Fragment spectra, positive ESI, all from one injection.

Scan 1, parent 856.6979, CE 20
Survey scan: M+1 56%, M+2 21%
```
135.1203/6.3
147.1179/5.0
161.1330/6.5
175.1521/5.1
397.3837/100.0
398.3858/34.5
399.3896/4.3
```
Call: [M+NH4]+ of C53H90O7; a weak lead is CCCCCC=CCC=CCCCCCCCC(=O)OCC1OC(OC2CCC3(C)C(=CCC4C3CCC3(C)C(C(C)CCC(CC)C(C)C)CCC43)C2)C(O)C(O)C1O or something close to it. Likely class: Steroids and steroid derivatives. Estimated probability 0.63. Eluted at 6.2 min.
Candidates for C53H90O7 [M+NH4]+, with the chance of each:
  CCCCCC=CCC=CCCCCCCCC(=O)OCC1OC(OC2CCC3(C)C(=CCC4C3CCC3(C)C(C(C)CCC(CC)C(C)C)CCC43)C2)C(O)C(O)C1O, p=63%
  CCCCCC=CCC=CCCCCCCCC(=O)OC1C(O)C(CO)OC(OC2CCC3(C)C(=CCC4C3CCC3(C)C(C(C)CCC(CC)C(C)C)CCC43)C2)C1O, p=9%
  something else, p=28%
Peaks:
  397.3837 C29H49+
  161.1330 C12H17+
  147.1179 C11H15+

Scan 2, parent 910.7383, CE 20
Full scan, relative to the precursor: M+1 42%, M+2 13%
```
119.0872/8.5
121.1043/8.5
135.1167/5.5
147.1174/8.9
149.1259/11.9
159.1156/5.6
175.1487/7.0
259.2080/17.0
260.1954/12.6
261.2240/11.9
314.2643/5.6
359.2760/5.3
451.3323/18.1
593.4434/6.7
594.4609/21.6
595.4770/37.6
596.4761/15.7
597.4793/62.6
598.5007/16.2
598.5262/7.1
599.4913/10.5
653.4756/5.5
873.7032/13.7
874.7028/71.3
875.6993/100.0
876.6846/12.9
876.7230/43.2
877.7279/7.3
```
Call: Best ion formula, uncertain: C57H98NO7+. Likely class: Glycerolipids. The selected precursor is its M+2 isotope peak. Estimated probability 0.84. Eluted at 6.2 min.

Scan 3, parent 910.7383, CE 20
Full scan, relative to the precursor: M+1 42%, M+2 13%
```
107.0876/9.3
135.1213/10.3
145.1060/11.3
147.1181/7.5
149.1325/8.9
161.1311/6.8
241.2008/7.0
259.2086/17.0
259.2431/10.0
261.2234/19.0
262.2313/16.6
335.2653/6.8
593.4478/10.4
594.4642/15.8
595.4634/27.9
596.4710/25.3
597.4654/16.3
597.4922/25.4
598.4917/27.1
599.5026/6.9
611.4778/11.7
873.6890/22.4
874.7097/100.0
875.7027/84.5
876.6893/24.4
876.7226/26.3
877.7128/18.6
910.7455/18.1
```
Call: Best ion formula, uncertain: C57H98NO7+. Likely class: Glycerolipids. The selected precursor is its M+2 isotope peak. Estimated probability 0.83. Eluted at 6.2 min.

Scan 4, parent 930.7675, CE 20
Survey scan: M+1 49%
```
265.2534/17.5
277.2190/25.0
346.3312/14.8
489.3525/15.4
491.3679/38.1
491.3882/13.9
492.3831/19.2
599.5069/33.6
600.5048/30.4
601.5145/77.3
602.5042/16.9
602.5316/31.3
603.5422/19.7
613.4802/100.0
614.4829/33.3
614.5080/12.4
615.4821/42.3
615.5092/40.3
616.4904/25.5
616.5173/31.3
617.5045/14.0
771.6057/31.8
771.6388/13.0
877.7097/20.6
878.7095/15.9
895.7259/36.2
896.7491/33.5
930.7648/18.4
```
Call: Composition C57H104NO8+; not identified further. Likely class: Glycerolipids. This scan alone may not settle the call. Estimated probability 0.95. Eluted at 6.2 min.
Peaks:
  617.5045 C35H69O8+
  616.5173 C35H70NO7+
  615.4821 C35H67O8+
  613.4802 C39H65O5+
  603.5422 C39H71O4+
  602.5042 C34H68NO7+
  600.5048 C38H66NO4+
  599.5069 C39H67O4+
  491.3882 C34H51O2+
  491.3679 C37H47+
  489.3525 C37H45+
  346.3312 C20H44NO3+
  277.2190 C18H29O2+
  265.2534 C18H33O+

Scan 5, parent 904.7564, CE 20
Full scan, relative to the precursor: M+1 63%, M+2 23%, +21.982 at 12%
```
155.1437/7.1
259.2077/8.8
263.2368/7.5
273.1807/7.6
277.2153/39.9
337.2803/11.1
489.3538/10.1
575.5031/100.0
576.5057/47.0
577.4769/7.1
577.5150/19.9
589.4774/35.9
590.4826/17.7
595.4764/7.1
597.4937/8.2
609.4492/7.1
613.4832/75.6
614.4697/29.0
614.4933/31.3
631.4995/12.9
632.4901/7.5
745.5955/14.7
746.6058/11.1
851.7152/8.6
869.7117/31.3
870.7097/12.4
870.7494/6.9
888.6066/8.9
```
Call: Best ion formula, uncertain: C55H102NO8+. This scan alone may not settle the call. Estimated probability 0.83. Eluted at 6.2 min.
Peaks:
  851.7152 C55H95O6+ loss of 2 H2O + NH3
  745.5955 C46H81O7+
  632.4901 C38H66NO6+
  631.4995 C39H67O6+
  614.4697 C34H64NO8+
  575.5031 C37H67O4+
  489.3538 C37H45+
  277.2153 C18H29O2+
  263.2368 C18H31O+
  259.2077 C18H27O+
  155.1437 C10H19O+

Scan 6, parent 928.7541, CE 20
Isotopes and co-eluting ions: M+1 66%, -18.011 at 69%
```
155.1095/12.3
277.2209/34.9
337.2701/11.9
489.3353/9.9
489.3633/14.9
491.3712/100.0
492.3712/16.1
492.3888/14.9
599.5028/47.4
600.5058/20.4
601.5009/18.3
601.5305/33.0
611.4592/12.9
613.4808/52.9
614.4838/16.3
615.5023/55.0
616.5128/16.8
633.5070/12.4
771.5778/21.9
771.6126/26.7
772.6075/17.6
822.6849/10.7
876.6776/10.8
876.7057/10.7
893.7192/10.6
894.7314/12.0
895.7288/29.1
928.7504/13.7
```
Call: Composition C57H102NO8+; not identified further. Likely class: Glycerolipids. This scan alone may not settle the call. Estimated probability 0.95. Eluted at 6.2 min.
Peaks:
  893.7192 C57H97O7+ loss of H2O + NH3
  876.7057 C56H94NO6+ loss of CH8O2
  822.6849 C49H92NO8+
  772.6075 C47H82NO7+
  771.6126 C48H83O7+
  771.5778 C47H79O8+
  633.5070 C39H69O6+
  616.5128 C35H70NO7+
  615.5023 C39H67O5+
  613.4808 C39H65O5+
  611.4592 C35H63O8+
  599.5028 C39H67O4+
  492.3712 C29H50NO5+
  489.3353 C33H45O3+

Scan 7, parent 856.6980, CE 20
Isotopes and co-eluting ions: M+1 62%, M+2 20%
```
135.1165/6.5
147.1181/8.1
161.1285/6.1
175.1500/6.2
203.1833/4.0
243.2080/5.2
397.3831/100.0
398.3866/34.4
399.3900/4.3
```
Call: [M+NH4]+ of C53H90O7; a weak lead is CCCCCC=CCC=CCCCCCCCC(=O)OCC1OC(OC2CCC3(C)C(=CCC4C3CCC3(C)C(C(C)CCC(CC)C(C)C)CCC43)C2)C(O)C(O)C1O or something close to it. Likely class: Steroids and steroid derivatives. Estimated probability 0.63. Eluted at 6.1 min.
Candidates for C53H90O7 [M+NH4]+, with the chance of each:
  CCCCCC=CCC=CCCCCCCCC(=O)OCC1OC(OC2CCC3(C)C(=CCC4C3CCC3(C)C(C(C)CCC(CC)C(C)C)CCC43)C2)C(O)C(O)C1O, p=63%
  CCCCCC=CCC=CCCCCCCCC(=O)OC1C(O)C(CO)OC(OC2CCC3(C)C(=CCC4C3CCC3(C)C(C(C)CCC(CC)C(C)C)CCC43)C2)C1O, p=9%
  something else, p=28%
Peaks:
  397.3831 C29H49+
  175.1500 C13H19+
  147.1181 C11H15+
  135.1165 C10H15+

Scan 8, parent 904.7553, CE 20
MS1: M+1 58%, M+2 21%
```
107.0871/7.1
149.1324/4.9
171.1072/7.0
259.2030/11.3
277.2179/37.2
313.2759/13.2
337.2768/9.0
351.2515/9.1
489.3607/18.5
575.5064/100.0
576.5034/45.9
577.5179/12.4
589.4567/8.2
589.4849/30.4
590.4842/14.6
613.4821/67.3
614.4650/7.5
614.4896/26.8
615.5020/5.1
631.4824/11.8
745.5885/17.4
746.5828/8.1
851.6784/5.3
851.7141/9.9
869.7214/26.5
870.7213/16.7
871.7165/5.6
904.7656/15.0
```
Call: Composition C55H102NO8+; not identified further. Likely class: Glycerolipids. This scan alone may not settle the call. Estimated probability 0.97. Eluted at 6.2 min.
Peaks:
  904.7656 C55H102NO8+ precursor
  870.7213 C54H96NO7+ loss of CH6O
  869.7214 C55H97O7+ loss of H2O + NH3
  851.7141 C55H95O6+ loss of 2 H2O + NH3
  615.5020 C39H67O5+
  614.4650 C34H64NO8+
  590.4842 C36H64NO5+
  589.4849 C37H65O5+
  577.5179 C37H69O4+
  576.5034 C36H66NO4+
  575.5064 C37H67O4+
  489.3607 C30H49O5+
  337.2768 C21H37O3+
  313.2759 C19H37O3+
  277.2179 C18H29O2+
  149.1324 C11H17+
  107.0871 C8H11+

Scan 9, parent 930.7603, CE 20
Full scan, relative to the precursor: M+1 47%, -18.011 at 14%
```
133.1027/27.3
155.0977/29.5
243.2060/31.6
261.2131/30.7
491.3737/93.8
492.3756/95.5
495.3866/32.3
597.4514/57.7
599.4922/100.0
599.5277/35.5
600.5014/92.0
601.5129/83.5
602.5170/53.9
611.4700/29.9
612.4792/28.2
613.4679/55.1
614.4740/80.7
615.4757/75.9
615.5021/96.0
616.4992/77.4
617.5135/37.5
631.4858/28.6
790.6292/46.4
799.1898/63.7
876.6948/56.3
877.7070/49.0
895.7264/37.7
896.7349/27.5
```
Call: Best ion formula, uncertain: C57H102NO8+. The selected precursor is its M+2 isotope peak. Estimated probability 0.90. Eluted at 6.2 min.

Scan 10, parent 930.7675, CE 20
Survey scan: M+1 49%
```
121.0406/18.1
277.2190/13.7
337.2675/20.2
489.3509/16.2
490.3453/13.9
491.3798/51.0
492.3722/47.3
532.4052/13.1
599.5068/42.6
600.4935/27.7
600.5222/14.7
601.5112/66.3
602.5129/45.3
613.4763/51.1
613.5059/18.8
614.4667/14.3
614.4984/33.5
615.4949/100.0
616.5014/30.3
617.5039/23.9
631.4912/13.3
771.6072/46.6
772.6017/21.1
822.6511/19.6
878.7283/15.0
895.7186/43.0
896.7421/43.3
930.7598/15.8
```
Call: Composition C57H104NO8+; not identified further. Likely class: Glycerolipids. This scan alone may not settle the call. Estimated probability 0.95. Eluted at 6.2 min.
Peaks:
  896.7421 C56H98NO7+ loss of CH6O
  878.7283 C56H96NO6+ loss of CH8O2
  631.4912 C39H67O6+
  617.5039 C35H69O8+
  616.5014 C38H66NO5+
  614.4984 C35H68NO7+
  614.4667 C34H64NO8+
  613.5059 C36H69O7+
  602.5129 C38H68NO4+
  601.5112 C35H69O7+
  600.5222 C35H70NO6+
  599.5068 C39H67O4+
  532.4052 C32H54NO5+
  492.3722 C29H50NO5+
  489.3509 C37H45+
  277.2190 C18H29O2+

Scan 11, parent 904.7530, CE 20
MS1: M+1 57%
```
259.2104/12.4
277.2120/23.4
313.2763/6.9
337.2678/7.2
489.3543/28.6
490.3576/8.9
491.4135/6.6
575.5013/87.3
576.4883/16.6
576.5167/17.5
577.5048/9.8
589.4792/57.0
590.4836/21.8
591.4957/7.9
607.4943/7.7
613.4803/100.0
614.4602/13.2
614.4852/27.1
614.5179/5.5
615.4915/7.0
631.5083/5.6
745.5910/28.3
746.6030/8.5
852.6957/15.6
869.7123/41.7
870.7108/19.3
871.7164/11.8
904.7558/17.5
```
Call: Composition C55H102NO8+; not identified further. Eluted at 6.2 min.

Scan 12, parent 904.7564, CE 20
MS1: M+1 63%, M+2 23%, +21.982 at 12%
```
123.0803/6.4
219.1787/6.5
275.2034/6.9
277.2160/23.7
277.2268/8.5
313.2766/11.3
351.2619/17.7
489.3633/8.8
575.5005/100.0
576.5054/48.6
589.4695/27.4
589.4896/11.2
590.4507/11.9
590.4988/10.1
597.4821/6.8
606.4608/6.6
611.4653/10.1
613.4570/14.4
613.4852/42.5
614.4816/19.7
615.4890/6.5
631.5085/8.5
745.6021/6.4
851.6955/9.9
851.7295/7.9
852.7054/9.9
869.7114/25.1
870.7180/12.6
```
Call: Best ion formula, uncertain: C55H102NO8+. Likely class: Glycerolipids. Estimated probability 0.84. Eluted at 6.2 min.
Peaks:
  870.7180 C54H96NO7+ loss of CH6O
  852.7054 C54H94NO6+ loss of CH8O2
  745.6021 C46H81O7+
  590.4988 C33H68NO7+
  589.4896 C37H65O5+
  589.4695 C33H65O8+
  313.2766 C19H37O3+
  277.2160 C18H29O2+
  275.2034 C18H27O2+
  123.0803 C8H11O+

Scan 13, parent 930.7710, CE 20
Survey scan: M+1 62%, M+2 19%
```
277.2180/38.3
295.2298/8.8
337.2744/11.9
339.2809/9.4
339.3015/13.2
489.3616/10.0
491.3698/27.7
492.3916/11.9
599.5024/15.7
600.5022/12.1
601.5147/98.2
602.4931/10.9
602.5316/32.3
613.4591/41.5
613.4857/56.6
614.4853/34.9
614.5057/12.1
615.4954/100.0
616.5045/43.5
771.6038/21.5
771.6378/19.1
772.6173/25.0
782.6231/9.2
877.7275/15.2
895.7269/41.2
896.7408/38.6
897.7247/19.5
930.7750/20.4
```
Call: Composition C57H104NO8+; not identified further. Likely class: Glycerolipids. Estimated probability 0.98. Eluted at 6.2 min.
Peaks:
  930.7750 C57H104NO8+ precursor
  896.7408 C56H98NO7+ loss of CH6O
  877.7275 C57H97O6+ loss of 2 H2O + NH3
  772.6173 C47H82NO7+
  614.5057 C35H68NO7+
  614.4853 C38H64NO5+
  613.4857 C39H65O5+
  600.5022 C38H66NO4+
  599.5024 C39H67O4+
  492.3916 C26H54NO7+
  491.3698 C37H47+
  489.3616 C30H49O5+
  337.2744 C21H37O3+
  295.2298 C18H31O3+
  277.2180 C18H29O2+

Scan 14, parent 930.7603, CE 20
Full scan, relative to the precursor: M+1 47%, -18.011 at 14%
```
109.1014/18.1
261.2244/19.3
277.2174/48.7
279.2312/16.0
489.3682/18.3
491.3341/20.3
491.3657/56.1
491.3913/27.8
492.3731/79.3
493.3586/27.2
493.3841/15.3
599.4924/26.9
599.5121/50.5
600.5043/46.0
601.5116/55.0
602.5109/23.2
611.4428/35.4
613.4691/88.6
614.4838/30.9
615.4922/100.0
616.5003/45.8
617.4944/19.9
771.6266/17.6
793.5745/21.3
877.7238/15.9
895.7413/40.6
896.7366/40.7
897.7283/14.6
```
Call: Best ion formula, uncertain: C57H102NO8+. The selected precursor is its M+2 isotope peak. Estimated probability 0.85. Eluted at 6.2 min.

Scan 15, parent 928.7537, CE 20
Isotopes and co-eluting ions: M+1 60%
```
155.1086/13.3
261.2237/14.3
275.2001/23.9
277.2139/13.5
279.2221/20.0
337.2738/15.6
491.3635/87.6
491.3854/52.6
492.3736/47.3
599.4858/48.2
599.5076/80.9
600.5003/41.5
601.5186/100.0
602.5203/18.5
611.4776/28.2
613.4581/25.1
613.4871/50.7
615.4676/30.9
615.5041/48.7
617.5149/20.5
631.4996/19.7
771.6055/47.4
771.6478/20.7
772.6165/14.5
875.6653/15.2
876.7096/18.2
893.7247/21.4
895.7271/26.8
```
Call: Best ion formula, uncertain: C57H102NO8+. Estimated probability 0.54. Eluted at 6.2 min.
Peaks:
  893.7247 C57H97O7+ loss of H2O + NH3
  876.7096 C56H94NO6+ loss of CH8O2
  772.6165 C47H82NO7+
  771.6478 C49H87O6+
  631.4996 C39H67O6+
  617.5149 C39H69O5+
  615.5041 C39H67O5+
  615.4676 C38H63O6+
  613.4871 C39H65O5+
  601.5186 C39H69O4+
  600.5003 C38H66NO4+
  599.5076 C39H67O4+
  599.4858 C35H67O7+
  492.3736 C29H50NO5+
  337.2738 C21H37O3+
  275.2001 C18H27O2+
  261.2237 C18H29O+
  155.1086 C9H15O2+

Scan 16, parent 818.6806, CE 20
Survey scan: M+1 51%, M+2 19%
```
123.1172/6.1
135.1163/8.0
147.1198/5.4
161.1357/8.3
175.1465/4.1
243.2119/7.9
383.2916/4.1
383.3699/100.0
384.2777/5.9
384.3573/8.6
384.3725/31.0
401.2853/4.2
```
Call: Likely CCCCCCCCCCCCCCCC(=O)OCC1OC(OC2CCC3(C)C(=CCC4C3CCC3(C)C(C(C)CCC(C)C(C)C)CCC43)C2)C(O)C(O)C1O or a close isomer (C50H88O7, [M+NH4]+). Likely class: Steroids and steroid derivatives. Estimated probability 0.82. Eluted at 6.2 min.
Peaks:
  401.2853 C29H37O+
  384.2777 C21H38NO5+
  383.3699 C28H47+
  243.2119 C18H27+
  135.1163 C10H15+
  123.1172 C9H15+

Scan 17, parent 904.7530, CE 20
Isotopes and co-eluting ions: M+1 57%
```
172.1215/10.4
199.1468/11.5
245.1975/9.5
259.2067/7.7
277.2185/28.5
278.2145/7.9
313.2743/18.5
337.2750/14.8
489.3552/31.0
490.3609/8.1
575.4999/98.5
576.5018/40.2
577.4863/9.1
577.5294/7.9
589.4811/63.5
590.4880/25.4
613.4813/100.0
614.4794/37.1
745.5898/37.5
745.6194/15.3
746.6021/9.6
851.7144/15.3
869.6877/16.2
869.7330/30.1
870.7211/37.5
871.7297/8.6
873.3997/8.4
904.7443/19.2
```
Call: Composition C55H102NO8+; not identified further. Likely class: Glycerolipids. Estimated probability 0.99. Eluted at 6.2 min.
Peaks:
  870.7211 C54H96NO7+ loss of CH6O
  869.7330 C55H97O7+ loss of H2O + NH3
  851.7144 C55H95O6+ loss of 2 H2O + NH3
  746.6021 C45H80NO7+
  589.4811 C37H65O5+
  577.4863 C36H65O5+
  489.3552 C37H45+
  337.2750 C21H37O3+
  313.2743 C19H37O3+
  278.2145 C17H28NO2+
  277.2185 C18H29O2+
  259.2067 C18H27O+

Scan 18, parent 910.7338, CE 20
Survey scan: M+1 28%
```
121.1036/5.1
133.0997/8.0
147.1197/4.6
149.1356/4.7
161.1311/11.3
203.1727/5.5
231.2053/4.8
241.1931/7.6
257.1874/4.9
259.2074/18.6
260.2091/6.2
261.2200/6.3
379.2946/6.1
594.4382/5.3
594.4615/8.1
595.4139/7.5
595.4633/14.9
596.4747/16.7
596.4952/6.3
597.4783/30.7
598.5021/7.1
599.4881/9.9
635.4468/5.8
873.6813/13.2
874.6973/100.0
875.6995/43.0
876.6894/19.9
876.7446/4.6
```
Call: Best ion formula, uncertain: C57H98NO7+. Likely class: Glycerolipids. The selected precursor is its M+2 isotope peak. Estimated probability 0.83. Eluted at 6.2 min.

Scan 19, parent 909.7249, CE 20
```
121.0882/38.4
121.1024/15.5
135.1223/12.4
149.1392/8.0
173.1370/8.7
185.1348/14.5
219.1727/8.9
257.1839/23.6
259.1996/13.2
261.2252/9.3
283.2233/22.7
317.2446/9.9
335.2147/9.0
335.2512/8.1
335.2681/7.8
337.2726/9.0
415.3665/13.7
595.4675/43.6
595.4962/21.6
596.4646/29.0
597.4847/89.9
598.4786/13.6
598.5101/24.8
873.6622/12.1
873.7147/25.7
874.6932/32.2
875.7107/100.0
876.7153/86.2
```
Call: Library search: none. No formula scored well. Neutral losses: H2O + NH3 to 874.6932, 2 H2O to 873.7147. Small ions: 149.1392 C5H17N4O+, 121.1024 C9H13+. Eluted at 6.2 min.

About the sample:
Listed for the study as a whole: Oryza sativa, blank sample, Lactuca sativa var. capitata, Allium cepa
Acquired on: Waters Xevo G2 Q-Tof
This injection: strain: B01167; tissue: seed; biomaterial provider: National BioResource Project; organism: Glycine soja
Dataset: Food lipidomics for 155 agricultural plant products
